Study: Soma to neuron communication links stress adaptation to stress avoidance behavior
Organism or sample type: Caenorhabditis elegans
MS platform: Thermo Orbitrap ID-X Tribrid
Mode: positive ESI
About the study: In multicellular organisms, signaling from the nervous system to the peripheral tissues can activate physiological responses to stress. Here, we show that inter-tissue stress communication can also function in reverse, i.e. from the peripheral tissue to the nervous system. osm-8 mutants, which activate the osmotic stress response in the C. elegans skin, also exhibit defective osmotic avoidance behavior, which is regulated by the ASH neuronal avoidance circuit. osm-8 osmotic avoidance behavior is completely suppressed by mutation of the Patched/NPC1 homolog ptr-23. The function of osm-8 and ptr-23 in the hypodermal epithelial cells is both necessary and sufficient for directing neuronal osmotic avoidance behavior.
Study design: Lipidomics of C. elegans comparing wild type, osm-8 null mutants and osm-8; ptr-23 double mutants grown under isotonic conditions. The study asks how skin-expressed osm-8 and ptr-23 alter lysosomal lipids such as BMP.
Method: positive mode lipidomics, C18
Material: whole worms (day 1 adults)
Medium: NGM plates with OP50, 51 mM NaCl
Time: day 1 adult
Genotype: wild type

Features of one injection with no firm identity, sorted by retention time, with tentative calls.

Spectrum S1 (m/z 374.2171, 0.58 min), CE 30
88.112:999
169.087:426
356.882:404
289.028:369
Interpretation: Tentative composition C18H32NO7+. A better scan would help confirm this. The spectrum may be mixed.

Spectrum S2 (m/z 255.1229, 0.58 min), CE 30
111.044:999 <C6H7O2+>
97.065:883 <C6H9O+>
109.065:823 <C7H9O+>
123.080:814 <C8H11O+>
237.184:750
219.104:745
159.943:707
Interpretation: Tentative composition C13H19O5+. This ion alone may not settle the call. The spectrum may be mixed.

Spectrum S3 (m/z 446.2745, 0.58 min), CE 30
88.112:999 <C5H14N+>
123.080:315 <C8H11O+>
99.043:277 <C5H7O2+>
102.128:265 <C6H16N+>
169.086:219 <C9H13O3+>
Interpretation: Tentative composition C22H40NO8+. A better scan would help confirm this. The spectrum may be mixed.

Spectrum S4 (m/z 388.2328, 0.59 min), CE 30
89.059:999 <C4H9O2+>
133.086:826 <C6H13O3+>
88.112:640 <C5H14N+>
177.113:247 <C8H17O4+>
371.229:243 <C19H33NO6+•>
188.814:134
58.965:105
Interpretation: Tentative composition C19H34NO7+. This ion alone may not settle the call. The spectrum may be mixed.

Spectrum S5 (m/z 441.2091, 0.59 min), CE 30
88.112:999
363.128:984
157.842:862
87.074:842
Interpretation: Tentative composition C20H34NaO9+. This ion alone may not settle the call. Some main peaks are unassigned, so the spectrum may be mixed. The spectrum may be mixed.

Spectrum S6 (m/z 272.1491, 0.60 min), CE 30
167.106:999 <C10H15O2+>
111.044:849 <C6H7O2+>
255.123:511 <C13H19O5+>
209.119:434
198.124:273
237.112:249 <C13H17O4+>
131.083:214
171.922:192
191.182:189
Interpretation: Tentative composition C13H22NO5+.

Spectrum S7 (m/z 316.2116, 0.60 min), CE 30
111.044:999 <C6H7O2+>
88.112:821 <C5H14N+>
316.211:762 <C16H30NO5+ precursor>
128.071:651 <C6H10NO2+>
113.060:585 <C6H9O2+>
193.124:559
109.065:525 <C7H9O+>
198.126:419
279.693:362
Interpretation: Ion formula C16H30NO5+; adduct and structure open. A better scan would help confirm this. The spectrum may be mixed.
Structure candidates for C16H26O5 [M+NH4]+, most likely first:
- 28% Artemether, COC1OC2OC3(C)CCC4C(C)CCC(C1C)C24OO3
- 72% none of these

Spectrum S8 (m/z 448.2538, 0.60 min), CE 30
88.112:999 <C5H14N+>
97.064:283 <C6H9O+>
113.060:260 <C6H9O2+>
99.044:209 <C5H7O2+>
383.178:181
118.142:178
214.916:175
274.701:166
Interpretation: Tentative composition C21H38NO9+. The spectrum may be mixed.

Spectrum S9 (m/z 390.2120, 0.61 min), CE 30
88.112:999
169.086:443 <C9H13O3+>
149.023:425 <C8H5O3+>
247.300:338
109.064:332 <C7H9O+>
156.025:322
Interpretation: Tentative composition C18H32NO8+. A better scan would help confirm this. The spectrum may be mixed.

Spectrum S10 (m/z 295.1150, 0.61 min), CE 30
123.081:999 <C8H11O+>
101.110:545
109.102:508 <C8H13+>
268.988:483
143.035:431
52.936:424
59.997:406
Interpretation: C13H20NaO6+; most likely C13H20O6 as [M+Na]+. No structure assigned. This ion alone may not settle the call. The spectrum may be mixed.

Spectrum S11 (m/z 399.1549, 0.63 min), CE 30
120.044:999 <C7H6NO+>
226.085:135 <C14H12NO2+>
118.065:131 <C8H8N+>
138.055:105 <C7H8NO2+>
160.076:98 <C10H10NO+>
198.091:47 <C13H12NO+>
282.097:32
130.065:24
89.060:21
123.081:21
324.260:20
Interpretation: [M+H]+ of C21H22N2O6; best candidate, uncertain: Nc1ccccc1C(=O)OCC1OC(n2ccc3ccccc32)C(O)C(O)C1O.
Structure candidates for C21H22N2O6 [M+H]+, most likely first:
- 65% Nc1ccccc1C(=O)OCC1OC(n2ccc3ccccc32)C(O)C(O)C1O
- 35% none of these

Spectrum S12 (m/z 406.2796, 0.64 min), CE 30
88.112:999 <C5H14N+>
385.130:888
101.060:812 <C5H9O2+>
265.911:746
Interpretation: Tentative composition C20H40NO7+. A better scan would help confirm this. The spectrum may be mixed.

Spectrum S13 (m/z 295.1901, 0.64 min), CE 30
133.065:999 <C9H9O+>
149.023:803 <C8H5O3+>
195.149:338
155.118:297
101.060:196 <C5H9O2+>
99.044:189 <C5H7O2+>
123.080:184 <C8H11O+>
209.033:163
150.071:157
206.165:149 <C14H22O+•>
95.086:145 <C7H11+>
Interpretation: Ion formula C17H27O4+; adduct and structure open. A better scan would help confirm this. The spectrum may be mixed.

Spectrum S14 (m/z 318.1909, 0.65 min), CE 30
99.044:999 <C5H7O2+>
88.112:941
97.065:713 <C6H9O+>
157.086:512 <C8H13O3+>
198.124:500
101.059:492 <C5H9O2+>
113.059:341 <C6H9O2+>
99.081:306 <C6H11O+>
123.080:304 <C8H11O+>
115.076:239 <C6H11O2+>
58.065:232
109.101:227 <C8H13+>
95.049:227 <C6H7O+>
298.320:217
Interpretation: Ion formula C15H28NO6+; adduct and structure open. A better scan would help confirm this.

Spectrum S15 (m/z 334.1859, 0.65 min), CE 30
97.065:999 <C6H9O+>
101.060:858 <C5H9O2+>
334.187:836 <C15H28NO7+ precursor>
113.060:634 <C6H9O2+>
180.088:498
131.070:422 <C6H11O3+>
69.070:417 <C5H9+>
99.045:368 <C5H7O2+>
82.981:291
137.097:276
Interpretation: Tentative composition C15H28NO7+.

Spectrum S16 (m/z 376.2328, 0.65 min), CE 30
243.088:999
198.124:893
113.060:716 <C6H9O2+>
97.065:624 <C6H9O+>
99.044:565 <C5H7O2+>
88.112:491 <C5H14N+>
302.187:351
101.060:340 <C5H9O2+>
205.119:316
115.075:314 <C6H11O2+>
347.241:286
117.056:255
Interpretation: Tentative composition C18H34NO7+. A better scan would help confirm this.

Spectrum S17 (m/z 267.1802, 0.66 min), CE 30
59.049:999 <C3H7O+>
103.075:890 <C5H11O2+ (piece *CCOCCOC)>
136.062:537
89.060:202 <C4H9O2+ (piece *COCCOC)>
123.081:189 <C8H11O+>
113.060:168 <C6H9O2+>
121.101:159 <C9H13+>
110.949:158
133.086:157 <C6H13O3+ (piece *COCCOCCOC)>
209.118:154
123.117:150 <C9H15+>
95.085:128 <C7H11+>
65.025:118
Interpretation: Likely 2,5,8,11,14,17-Hexaoxaoctadecane, COCCOCCOCCOCCOCCOC (C12H26O6, [M+H]+).
Structure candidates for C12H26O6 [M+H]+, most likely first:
- 86% 2,5,8,11,14,17-Hexaoxaoctadecane, COCCOCCOCCOCCOCCOC
- 14% none of these

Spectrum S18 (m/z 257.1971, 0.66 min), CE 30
198.123:999 <C9H16N3O2+>
157.134:168 <C8H17N2O+>
172.145:151 <C8H18N3O+>
155.118:106 <C8H15N2O+>
116.071:76 <C5H10NO2+>
116.107:72 <C6H14NO+>
113.060:55 <C6H9O2+>
239.139:46
240.157:36
Interpretation: Ion formula C12H25N4O2+; adduct and structure open. A better scan would help confirm this. The spectrum may be mixed.

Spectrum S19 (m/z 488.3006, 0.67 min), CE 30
74.096:999 <C4H12N+>
119.085:207 <C9H11+>
102.128:121 <C6H16N+>
60.081:106 <C3H10N+>
118.122:57 <C6H16NO+>
88.112:50 <C5H14N+>
291.856:31
Interpretation: Tentative composition C28H42NO6+. A better scan would help confirm this.

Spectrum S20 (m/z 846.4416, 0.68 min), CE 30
119.085:999 <C9H11+>
135.080:285 <C9H11O+>
184.073:202 <C9H12O4+•>
415.211:155 <C24H31O6+>
281.138:77 <C15H21O5+>
147.065:37
129.054:35
102.127:26
Interpretation: Tentative composition C48H64NO12+. This ion alone may not settle the call.

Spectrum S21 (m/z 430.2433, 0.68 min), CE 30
216.123:999 <C10H18NO4+>
430.244:288 <C21H36NO8+ precursor>
123.117:254 <C9H15+>
60.081:114 <C3H10N+>
159.065:80 <C7H11O4+ (piece *CCOC(=O)CCC(=O)OC)>
102.128:57 <C6H16N+>
176.092:56 <C7H14NO4+>
242.139:40
115.039:39
89.060:33
81.070:21
87.044:20
Interpretation: Likely COC(=O)CCC(=O)OCCN1C(C)(C)CC(OC(=O)CCC(=O)OC)CC1(C)C (C21H35NO8, [M+H]+).
Structure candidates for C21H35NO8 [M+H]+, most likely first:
- 75% COC(=O)CCC(=O)OCCN1C(C)(C)CC(OC(=O)CCC(=O)OC)CC1(C)C
- 25% none of these

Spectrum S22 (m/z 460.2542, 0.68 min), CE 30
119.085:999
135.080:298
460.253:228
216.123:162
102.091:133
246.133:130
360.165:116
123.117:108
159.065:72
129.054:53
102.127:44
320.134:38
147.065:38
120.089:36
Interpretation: Tentative formulas, best first: C22H38NO9+, score 0.85. Under C22H38NO9+: main product ions: 360.165 C16H26NO8+, 246.133 C11H20NO5+, 216.123 C10H18NO4+, 159.065 C7H11O4+, 135.080 C9H11O+, 129.054 C6H9O3+, 123.117 C9H15+, 119.085 C9H11+. The spectrum may be mixed.

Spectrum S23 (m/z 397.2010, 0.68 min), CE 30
119.085:999 <C9H11+>
140.144:91
102.127:52
58.065:43
135.081:42
202.180:34
66.015:31
287.063:30
Interpretation: Ion formula C24H29O5+; adduct and structure open. A better scan would help confirm this.
Structure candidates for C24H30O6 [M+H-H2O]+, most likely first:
- 17% Dimethyldibenzylidene sorbitol, Cc1ccc(C2OC3COC(c4ccc(C)c(C)c4)OC3C(C(O)CO)O2)cc1C
- 6% Cc1ccc(C)c(C2OC3COC(c4cc(C)ccc4C)OC3C(C(O)CO)O2)c1
- 77% none of these

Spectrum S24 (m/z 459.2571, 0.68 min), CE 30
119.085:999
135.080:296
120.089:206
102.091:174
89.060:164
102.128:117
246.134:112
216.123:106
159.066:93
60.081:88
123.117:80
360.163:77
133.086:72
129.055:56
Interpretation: Small ions: 135.080 C9H11O+, 133.086 C6H13O3+, 129.055 C6H9O3+, 123.117 C9H15+, 119.085 C9H11+, 102.128 C6H16N+, 102.091 C5H12NO+, 89.060 C4H9O2+, 60.081 C3H10N+. Commonly read as 89.060 (polyethylene glycol unit), though other structures fit.

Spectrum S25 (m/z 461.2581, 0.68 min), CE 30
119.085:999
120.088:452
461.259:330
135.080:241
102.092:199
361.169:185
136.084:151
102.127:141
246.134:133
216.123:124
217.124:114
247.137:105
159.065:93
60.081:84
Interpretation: Small ions: 159.065 C7H11O4+, 135.080 C9H11O+, 119.085 C9H11+, 102.127 C6H16N+, 102.092 C5H12NO+, 60.081 C3H10N+. The spectrum may be mixed.

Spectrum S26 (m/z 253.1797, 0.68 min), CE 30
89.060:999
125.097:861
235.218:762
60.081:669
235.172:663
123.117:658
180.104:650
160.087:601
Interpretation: Ion formula C15H25O3+; adduct and structure open. The spectrum may be mixed.

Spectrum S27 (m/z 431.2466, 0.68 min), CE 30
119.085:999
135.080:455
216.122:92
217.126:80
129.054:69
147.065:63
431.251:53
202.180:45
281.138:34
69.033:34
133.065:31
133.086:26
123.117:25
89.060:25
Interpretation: Ion formula C21H36NO8+; adduct and structure open. What was isolated is the M+1 isotope of that ion.

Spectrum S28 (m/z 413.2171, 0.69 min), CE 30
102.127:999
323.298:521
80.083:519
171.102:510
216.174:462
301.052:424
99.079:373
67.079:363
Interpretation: Ion formula C21H33O8+; adduct and structure open. This ion alone may not settle the call. Some main peaks are unassigned, so the spectrum may be mixed.

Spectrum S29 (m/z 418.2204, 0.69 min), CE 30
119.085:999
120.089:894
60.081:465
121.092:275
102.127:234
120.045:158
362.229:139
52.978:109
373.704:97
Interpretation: Small ions: 119.085 C9H11+, 102.127 C6H16N+, 60.081 C3H10N+. The spectrum may be mixed.
